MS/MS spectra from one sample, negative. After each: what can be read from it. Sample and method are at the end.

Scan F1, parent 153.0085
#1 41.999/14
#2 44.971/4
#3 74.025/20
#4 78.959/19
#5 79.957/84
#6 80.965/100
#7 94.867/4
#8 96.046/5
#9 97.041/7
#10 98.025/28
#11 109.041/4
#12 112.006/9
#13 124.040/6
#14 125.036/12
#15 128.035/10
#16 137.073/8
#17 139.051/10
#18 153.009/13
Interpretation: Low-mass fragments fit 74.025 C2H4NO2-. tR 3.8 min. Collision energy 30.

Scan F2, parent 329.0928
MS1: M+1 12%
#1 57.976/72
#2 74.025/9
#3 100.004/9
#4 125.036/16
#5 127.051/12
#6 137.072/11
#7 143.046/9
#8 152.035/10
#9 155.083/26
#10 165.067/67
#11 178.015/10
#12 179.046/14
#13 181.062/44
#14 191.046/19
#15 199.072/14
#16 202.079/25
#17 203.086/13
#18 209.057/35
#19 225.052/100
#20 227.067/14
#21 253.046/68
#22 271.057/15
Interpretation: Low-mass fragments fit 155.083 C7H11N2O2-, 143.046 C5H7N2O3-, 137.072 C7H9N2O-, 127.051 C5H7N2O2-, 125.036 C5H5N2O2-, 100.004 C3H2NO3-, 74.025 C2H4NO2-. tR 3.9 min. Collision energy 30.

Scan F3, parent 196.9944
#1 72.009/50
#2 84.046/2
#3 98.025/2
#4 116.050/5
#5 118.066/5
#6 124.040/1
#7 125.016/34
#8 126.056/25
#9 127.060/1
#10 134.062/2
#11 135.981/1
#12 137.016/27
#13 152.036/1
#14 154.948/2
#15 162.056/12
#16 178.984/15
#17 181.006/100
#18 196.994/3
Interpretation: Unassigned. The spectrum may be mixed. tR 3.9 min. Collision energy 30.

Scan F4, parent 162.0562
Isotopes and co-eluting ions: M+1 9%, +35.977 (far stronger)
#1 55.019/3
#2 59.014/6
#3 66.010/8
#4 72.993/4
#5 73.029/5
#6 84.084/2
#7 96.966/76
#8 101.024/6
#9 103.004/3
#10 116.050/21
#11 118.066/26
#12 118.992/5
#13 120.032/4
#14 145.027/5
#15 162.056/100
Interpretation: Best ion formula, uncertain: C9H8NO2-. tR 3.8 min. Collision energy 30.

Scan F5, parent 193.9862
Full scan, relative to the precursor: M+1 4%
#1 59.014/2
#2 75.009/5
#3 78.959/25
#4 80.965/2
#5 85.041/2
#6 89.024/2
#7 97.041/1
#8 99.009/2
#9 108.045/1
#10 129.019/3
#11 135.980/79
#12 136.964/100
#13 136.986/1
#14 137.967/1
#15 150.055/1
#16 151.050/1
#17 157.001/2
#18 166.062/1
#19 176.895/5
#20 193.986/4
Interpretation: Likely formula C5H5NO5 ([M+Cl]-, ion C5H5ClNO5-). This ion alone may not settle the call. Confidence 0.71. tR 3.8 min. Collision energy 30.
Fragment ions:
193.986: precursor
136.964: C3H2ClO4-
135.980: C3H3ClNO3-
78.959: CClO2-
75.009: C2H3O3-

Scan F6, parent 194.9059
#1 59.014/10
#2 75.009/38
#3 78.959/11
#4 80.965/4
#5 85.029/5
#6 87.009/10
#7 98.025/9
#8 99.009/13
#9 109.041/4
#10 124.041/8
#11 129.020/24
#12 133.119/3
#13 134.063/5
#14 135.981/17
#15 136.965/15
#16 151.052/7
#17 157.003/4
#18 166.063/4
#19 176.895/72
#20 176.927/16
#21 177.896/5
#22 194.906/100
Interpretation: Precursor loses H2O to 176.895. The spectrum may be mixed. tR 3.9 min. Collision energy 30.

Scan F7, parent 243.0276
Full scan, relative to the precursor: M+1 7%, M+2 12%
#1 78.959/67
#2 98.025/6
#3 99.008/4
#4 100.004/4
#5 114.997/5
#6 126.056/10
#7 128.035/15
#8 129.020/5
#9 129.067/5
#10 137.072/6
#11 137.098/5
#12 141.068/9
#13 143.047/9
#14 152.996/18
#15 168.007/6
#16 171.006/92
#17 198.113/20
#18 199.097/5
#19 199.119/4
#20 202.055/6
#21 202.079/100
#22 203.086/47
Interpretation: Best ion formula, uncertain: C6H12O8P-. tR 3.8 min. Collision energy 30.

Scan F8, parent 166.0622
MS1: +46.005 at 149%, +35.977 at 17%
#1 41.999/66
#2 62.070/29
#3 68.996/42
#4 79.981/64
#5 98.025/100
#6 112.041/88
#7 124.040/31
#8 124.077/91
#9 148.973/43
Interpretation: Likely formula C7H9N3O2 ([M-H]-, ion C7H8N3O2-). Confidence 0.89. tR 3.9 min. Collision energy 30.
Fragment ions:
124.040: C6H6NO2-
112.041: C5H6NO2-
98.025: C4H4NO2-
41.999: CNO-

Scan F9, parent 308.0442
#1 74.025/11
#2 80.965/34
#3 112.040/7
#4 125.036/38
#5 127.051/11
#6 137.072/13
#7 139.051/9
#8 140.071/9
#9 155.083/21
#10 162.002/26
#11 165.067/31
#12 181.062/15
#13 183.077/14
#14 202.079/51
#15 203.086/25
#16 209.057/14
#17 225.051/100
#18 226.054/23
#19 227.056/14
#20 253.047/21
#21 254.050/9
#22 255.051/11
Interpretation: Low-mass fragments fit 140.071 C7H10NO2-, 139.051 C6H7N2O2-, 137.072 C7H9N2O-, 127.051 C5H7N2O2-, 125.036 C5H5N2O2-, 112.040 C5H6NO2-, 74.025 C2H4NO2-. The spectrum may be mixed. tR 3.9 min. Collision energy 30.

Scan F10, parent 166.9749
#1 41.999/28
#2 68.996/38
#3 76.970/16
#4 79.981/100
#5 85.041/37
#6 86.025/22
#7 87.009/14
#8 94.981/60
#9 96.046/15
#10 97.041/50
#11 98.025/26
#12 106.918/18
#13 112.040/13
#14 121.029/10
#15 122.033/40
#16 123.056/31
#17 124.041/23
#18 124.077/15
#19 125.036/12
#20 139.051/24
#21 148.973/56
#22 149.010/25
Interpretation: Precursor loses HPO3 to 87.009. Low-mass fragments fit 87.009 C3H3O3-. tR 3.9 min. Collision energy 30.

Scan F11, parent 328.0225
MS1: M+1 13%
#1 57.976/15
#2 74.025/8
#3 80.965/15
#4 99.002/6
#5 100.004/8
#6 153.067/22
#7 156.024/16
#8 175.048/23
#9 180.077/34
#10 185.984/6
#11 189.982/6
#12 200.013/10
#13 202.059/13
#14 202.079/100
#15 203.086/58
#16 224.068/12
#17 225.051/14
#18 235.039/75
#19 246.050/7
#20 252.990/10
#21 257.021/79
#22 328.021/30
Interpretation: Likely formula C9H13N3O7S ([M+Na-2H]-, ion C9H11N3NaO7S-). This ion alone may not settle the call. Confidence 0.90. tR 3.8 min. Collision energy 30.
Fragment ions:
328.021: precursor
257.021: C7H10N2NaO5S-
252.990: C7H6N2NaO5S-
246.050: C9H9N3NaO4-
235.039: C7H11N2O5S-
224.068: C9H10N3O4-
202.059: C7H10N2O5-•
200.013: C6H6N3O3S-
189.982: C5H4NO5S-
180.077: C8H10N3O2-
175.048: C7H8N2NaO2-
156.024: C5H6N3OS-
153.067: C7H9N2O2-
100.004: C3H2NO3-
99.002: C3H3N2S-
80.965: HO3S-
74.025: C2H4NO2-
57.976: CNS-

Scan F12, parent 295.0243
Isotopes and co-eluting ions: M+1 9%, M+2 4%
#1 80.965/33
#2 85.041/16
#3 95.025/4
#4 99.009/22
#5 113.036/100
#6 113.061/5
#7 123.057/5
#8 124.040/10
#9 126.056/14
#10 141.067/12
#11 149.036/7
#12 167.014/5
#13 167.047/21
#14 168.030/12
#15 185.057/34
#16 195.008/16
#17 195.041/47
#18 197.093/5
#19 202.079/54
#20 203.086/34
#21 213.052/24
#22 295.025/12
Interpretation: Low-mass fragments fit 141.067 C6H9N2O2-, 126.056 C6H8NO2-, 124.040 C6H6NO2-, 123.057 C6H7N2O-, 113.061 C6H9O2-, 113.036 C4H5N2O2-, 99.009 C4H3O3-, 85.041 C3H5N2O-. tR 3.8 min. Collision energy 30.

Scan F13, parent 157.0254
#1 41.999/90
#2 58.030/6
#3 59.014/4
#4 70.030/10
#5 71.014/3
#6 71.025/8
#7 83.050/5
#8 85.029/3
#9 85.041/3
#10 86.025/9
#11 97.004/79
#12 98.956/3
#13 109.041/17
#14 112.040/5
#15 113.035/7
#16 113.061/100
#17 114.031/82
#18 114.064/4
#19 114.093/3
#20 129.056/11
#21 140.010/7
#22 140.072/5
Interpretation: Composition C5H5N2O4-; not identified further. The spectrum may be mixed. tR 3.8 min. Collision energy 30.

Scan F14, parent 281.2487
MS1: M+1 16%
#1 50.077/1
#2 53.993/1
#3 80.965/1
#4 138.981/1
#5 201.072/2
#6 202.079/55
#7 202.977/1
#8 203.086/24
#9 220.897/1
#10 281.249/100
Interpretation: Composition C18H33O2-; not identified further. tR 3.8 min. Collision energy 30.

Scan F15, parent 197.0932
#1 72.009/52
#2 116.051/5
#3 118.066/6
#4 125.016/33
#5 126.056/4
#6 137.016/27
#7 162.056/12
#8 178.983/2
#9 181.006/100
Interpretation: Low-mass fragments fit 118.066 C8H8N-, 72.009 C2H2NO2-. The spectrum may be mixed. tR 3.8 min. Collision energy 30.

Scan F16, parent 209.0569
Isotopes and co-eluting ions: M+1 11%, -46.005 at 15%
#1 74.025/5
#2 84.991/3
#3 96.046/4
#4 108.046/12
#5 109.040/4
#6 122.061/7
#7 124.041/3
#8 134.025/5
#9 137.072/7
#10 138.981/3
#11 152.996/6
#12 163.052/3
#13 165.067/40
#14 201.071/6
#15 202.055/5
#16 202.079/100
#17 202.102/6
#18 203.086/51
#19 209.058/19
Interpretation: Composition C9H9N2O4-; not identified further. Some main peaks are unassigned, so the spectrum may be mixed. tR 3.9 min. Collision energy 30.

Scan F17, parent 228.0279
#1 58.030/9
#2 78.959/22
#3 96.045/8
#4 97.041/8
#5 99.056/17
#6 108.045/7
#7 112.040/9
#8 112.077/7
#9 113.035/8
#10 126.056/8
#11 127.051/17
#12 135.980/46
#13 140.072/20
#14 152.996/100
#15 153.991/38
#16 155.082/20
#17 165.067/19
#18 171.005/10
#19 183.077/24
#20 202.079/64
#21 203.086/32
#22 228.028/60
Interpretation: Composition C5H11NO7P-; not identified further. tR 4.0 min. Collision energy 30.

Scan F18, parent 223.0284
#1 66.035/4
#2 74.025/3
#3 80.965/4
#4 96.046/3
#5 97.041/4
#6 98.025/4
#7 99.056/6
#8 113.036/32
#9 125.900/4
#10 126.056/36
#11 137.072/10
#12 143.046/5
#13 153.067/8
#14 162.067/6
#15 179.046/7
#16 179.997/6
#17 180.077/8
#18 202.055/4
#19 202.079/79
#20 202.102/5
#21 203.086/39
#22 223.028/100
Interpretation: Low-mass fragments fit 143.046 C5H7N2O3-, 97.041 C4H5N2O-. tR 3.9 min. Collision energy 30.

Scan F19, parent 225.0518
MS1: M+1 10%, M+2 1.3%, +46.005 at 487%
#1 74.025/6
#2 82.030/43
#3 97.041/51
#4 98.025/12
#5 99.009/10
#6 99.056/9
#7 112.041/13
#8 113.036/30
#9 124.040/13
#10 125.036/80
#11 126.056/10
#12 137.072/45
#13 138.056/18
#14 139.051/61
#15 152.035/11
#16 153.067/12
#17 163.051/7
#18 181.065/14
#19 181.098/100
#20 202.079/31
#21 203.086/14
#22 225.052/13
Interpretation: Best ion formula, uncertain: C9H9N2O5-. Confidence 0.79. tR 3.8 min. Collision energy 30.
Fragment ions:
225.052: precursor
163.051: C8H7N2O2-
153.067: C7H9N2O2-
152.035: C7H6NO3-
139.051: C6H7N2O2-
138.056: C7H8NO2-
137.072: C7H9N2O-
126.056: C6H8NO2-
125.036: C5H5N2O2-
124.040: C6H6NO2-
113.036: C4H5N2O2-
112.041: C5H6NO2-
99.009: C4H3O3-
98.025: C4H4NO2-
97.041: C4H5N2O-
82.030: C4H4NO-
74.025: C2H4NO2-

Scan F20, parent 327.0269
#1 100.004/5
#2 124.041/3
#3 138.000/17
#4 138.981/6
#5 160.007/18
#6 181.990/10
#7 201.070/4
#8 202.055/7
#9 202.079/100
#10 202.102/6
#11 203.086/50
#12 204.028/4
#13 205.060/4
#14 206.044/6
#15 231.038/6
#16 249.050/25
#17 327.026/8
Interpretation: Best ion formula, uncertain: C10H12N2NaO7S-. This ion alone may not settle the call. Some main peaks are unassigned, so the spectrum may be mixed. tR 3.9 min. Collision energy 30.

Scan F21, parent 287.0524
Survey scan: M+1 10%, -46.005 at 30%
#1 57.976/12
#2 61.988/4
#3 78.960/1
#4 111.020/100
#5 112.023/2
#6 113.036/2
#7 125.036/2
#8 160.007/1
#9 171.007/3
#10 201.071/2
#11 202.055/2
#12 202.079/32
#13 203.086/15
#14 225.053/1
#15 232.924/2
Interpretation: Precursor loses C6H8O6 to 111.020. Low-mass fragments fit 111.020 C4H3N2O2-. tR 3.8 min. Collision energy 30.

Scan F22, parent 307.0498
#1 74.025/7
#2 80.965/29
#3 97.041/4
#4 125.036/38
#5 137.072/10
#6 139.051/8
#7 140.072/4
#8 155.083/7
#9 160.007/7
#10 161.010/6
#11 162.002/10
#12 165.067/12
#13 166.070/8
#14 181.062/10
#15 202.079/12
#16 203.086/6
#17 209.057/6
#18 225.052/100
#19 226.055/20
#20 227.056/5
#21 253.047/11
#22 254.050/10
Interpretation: Low-mass fragments fit 139.051 C6H7N2O2-, 137.072 C7H9N2O-, 125.036 C5H5N2O2-, 74.025 C2H4NO2-. The spectrum may be mixed. tR 3.9 min. Collision energy 30.

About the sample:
Instrument: Thermo Orbitrap Exploris 120
Run type: pooled QC
This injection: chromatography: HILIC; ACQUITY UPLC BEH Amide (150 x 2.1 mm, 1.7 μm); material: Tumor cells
Study: Comparative Untargeted Metabolomics of TIGAR-Knockout and Control HT29 CL.16E Cells
